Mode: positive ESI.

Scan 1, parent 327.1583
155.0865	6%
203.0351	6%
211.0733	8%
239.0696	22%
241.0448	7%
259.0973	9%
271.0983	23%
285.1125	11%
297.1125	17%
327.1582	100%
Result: Ion formula C20H23O4+; adduct and structure open. A better scan would help confirm this. Retention time: 8.8 min.

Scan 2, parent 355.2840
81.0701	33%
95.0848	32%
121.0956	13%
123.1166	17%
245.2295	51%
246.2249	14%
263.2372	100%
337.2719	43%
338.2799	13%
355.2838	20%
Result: Likely the lipid MG 18:2 (C21H38O4, [M+H]+). A better scan would help confirm this. Estimated probability 0.83. Retention time: 8.8 min.
Fragment ions: 81.0701 C6H9+; 95.0848 C7H11+; 123.1166 C9H15+; 263.2372 C18H31O+ (C3H8O3 lost); 337.2719 C21H37O3+ (H2O lost); 355.2838 precursor

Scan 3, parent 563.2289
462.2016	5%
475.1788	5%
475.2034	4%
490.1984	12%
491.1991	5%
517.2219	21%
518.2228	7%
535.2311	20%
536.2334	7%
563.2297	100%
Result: Tentative composition C33H31N4O5+. Estimated probability 0.69. Retention time: 9.0 min.
Fragment ions: 475.2034 C31H27N2O3+ (C2H4N2O2 lost); 490.1984 C30H26N4O3+•; 517.2219 C32H29N4O3+ (CH2O2 lost); 535.2311 C32H31N4O4+ (CO lost); 563.2297 precursor

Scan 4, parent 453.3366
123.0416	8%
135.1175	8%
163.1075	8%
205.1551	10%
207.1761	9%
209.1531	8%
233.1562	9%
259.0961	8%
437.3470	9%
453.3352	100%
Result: Tentative composition C30H45O3+. Retention time: 9.0 min.

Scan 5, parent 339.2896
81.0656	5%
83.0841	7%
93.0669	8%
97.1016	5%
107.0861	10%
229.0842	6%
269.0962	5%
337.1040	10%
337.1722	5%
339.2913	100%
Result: Ion formula C21H39O3+; adduct and structure open. Retention time: 8.9 min.

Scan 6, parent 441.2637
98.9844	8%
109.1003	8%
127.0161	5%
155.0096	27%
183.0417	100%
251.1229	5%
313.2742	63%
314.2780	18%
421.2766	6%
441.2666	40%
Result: Tentative composition C27H37O5+. The call may need more than this one scan. Much of the strong signal is not assigned to this ion. Retention time: 8.8 min.

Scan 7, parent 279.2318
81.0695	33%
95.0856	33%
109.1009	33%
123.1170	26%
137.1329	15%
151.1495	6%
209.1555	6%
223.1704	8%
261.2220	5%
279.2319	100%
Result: Likely the lipid FA 18:3 (C18H30O2, [M+H]+). Estimated probability 0.81. Retention time: 8.9 min.
Fragment ions: 81.0695 C6H9+ (C12H22O2 lost); 95.0856 C7H11+ (C11H20O2 lost); 109.1009 C8H13+ (C10H18O2 lost); 123.1170 C9H15+ (C9H16O2 lost); 137.1329 C10H17+ (C8H14O2 lost); 223.1704 C14H23O2+ (C4H8 lost); 261.2220 C18H29O+ (H2O lost); 279.2319 precursor

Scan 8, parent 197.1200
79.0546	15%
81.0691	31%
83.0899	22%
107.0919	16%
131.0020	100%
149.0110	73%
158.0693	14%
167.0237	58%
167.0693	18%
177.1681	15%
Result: No annotation. Retention time: 8.8 min.

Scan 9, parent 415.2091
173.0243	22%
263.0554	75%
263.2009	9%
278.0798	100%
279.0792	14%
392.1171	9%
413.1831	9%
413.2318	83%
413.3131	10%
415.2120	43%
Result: Tentative composition C22H32NaO6+. Retention time: 8.7 min.

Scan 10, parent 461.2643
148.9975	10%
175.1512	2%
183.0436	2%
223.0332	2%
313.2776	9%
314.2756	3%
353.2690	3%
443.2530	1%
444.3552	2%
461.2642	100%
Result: C21H43NaO7P+; most likely C21H43O7P as [M+Na]+. No structure assigned. Retention time: 8.7 min.

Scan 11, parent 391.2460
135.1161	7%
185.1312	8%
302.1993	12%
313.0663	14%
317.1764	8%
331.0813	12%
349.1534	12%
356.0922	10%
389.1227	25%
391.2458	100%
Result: By mass alone: 135.1161 C10H15+. Retention time: 8.9 min.

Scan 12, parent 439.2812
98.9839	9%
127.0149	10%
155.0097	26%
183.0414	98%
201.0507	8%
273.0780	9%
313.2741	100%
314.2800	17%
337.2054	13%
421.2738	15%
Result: Tentatively CCCCCCCCCCCCCCCC(=O)OCC(O)COP(=O)(O)OCC or a related isomer (C21H43O7P, [M+H]+). Likely class: Glycerophospholipids. Estimated probability 0.65. Retention time: 8.8 min.
Structure candidates for C21H43O7P [M+H]+, most likely first: CCCCCCCCCCCCCCCC(=O)OCC(O)COP(=O)(O)OCC 65%; CCCCCCCCCCCCCCCC(=O)OCC(O)COP(=O)(OC)OC 7%; not listed 28%
Fragment ions: 98.9839 H4O4P+; 127.0149 C2H8O4P+; 155.0097 C3H8O5P+; 183.0414 C5H12O5P+; 313.2741 C19H37O3+ (C2H7O4P lost)

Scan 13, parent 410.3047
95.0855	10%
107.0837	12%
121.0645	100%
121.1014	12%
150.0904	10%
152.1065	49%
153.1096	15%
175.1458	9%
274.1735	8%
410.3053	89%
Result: C27H40NO2+; most likely C27H39NO2 as [M+H]+. No structure assigned. A better scan would help confirm this. Estimated probability 0.72. Retention time: 8.8 min.
Fragment ions: 95.0855 C7H11+; 121.0645 C8H9O+; 121.1014 C9H13+; 150.0904 C9H12NO+; 152.1065 C9H14NO+; 410.3053 precursor

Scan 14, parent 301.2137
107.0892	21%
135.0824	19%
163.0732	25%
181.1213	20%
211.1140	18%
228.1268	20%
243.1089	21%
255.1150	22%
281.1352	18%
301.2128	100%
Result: Ion formula C18H30NaO2+; adduct and structure open. This ion alone may not settle the call. Much of the strong signal is not assigned to this ion. Retention time: 8.9 min.

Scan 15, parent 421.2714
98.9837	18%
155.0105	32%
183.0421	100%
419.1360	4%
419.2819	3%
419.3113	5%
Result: Tentative composition C21H42O6P+. A better scan would help confirm this. Estimated probability 0.79. Retention time: 8.7 min.
Structure candidates for C21H41O6P [M+H]+, most likely first: CCCCCCCCCCCCCCCC(=O)OC=CCOP(=O)(O)OCC 15%; CCCCCCCC=CCCCCCCCCC1OCC(COP(=O)(O)O)O1 9%; CPA(18:0/0:0), CCCCCCCCCCCCCCCCCC(=O)OCC1COP(=O)(O)O1 8%; CCCCCCCCC=CCCCCCCCC1OCC(COP(=O)(O)O)O1 5%; not listed 63%
Fragment ions: 98.9837 H4O4P+; 155.0105 C3H8O5P+; 183.0421 C5H12O5P+

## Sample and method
Source: Citrus sinensis
MS platform: maXis 4G
Preparation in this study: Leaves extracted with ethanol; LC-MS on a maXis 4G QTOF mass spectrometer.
Material: leaf
Extract: ethanol
Method: maXis 4G LC-MS
Project: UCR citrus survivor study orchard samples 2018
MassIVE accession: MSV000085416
